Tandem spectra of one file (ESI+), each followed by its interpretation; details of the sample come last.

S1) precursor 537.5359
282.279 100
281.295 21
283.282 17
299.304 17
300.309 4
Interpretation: [M+H]+ of C34H68N2O2; a weak lead is N-[2-(hexadecanoylamino)ethyl]hexadecanamide, CCCCCCCCCCCCCCCC(=O)NCCNC(=O)CCCCCCCCCCCCCCC or something close to it. Likely class: Fatty Acyls. Confidence 0.68. Retention 11.4 min.
Peak formulas, by exact mass: 299.304: C18H39N2O+; 282.279: C18H36NO+; 281.295: C18H37N2+
Structure candidates for C34H68N2O2 [M+H]+, most likely first: N-[2-(hexadecanoylamino)ethyl]hexadecanamide, CCCCCCCCCCCCCCCC(=O)NCCNC(=O)CCCCCCCCCCCCCCC, p=0.68; other, p=0.32

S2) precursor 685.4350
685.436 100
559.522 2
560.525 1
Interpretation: Composition C42H63NaO4P+; not identified further. This ion alone may not settle the call. Retention 11.4 min.

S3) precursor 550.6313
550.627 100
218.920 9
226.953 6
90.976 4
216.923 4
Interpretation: Reads as inorganic or metal-containing ion. Confidence 0.80. Retention 12.1 min.

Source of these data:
Organism: Mus musculus
Instrument: maXis
Study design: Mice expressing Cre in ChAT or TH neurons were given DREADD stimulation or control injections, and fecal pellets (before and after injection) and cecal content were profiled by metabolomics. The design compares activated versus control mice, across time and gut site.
Run details: treatment: DREADD stimulation; material: fecal pellet; latitude and longitude as deposited: 34.15 N, 118.14 W; extract: 50% methanol; time: post-injection day 1; method: C18 UHPLC maXis positive; genotype: ChAT-Cre
Data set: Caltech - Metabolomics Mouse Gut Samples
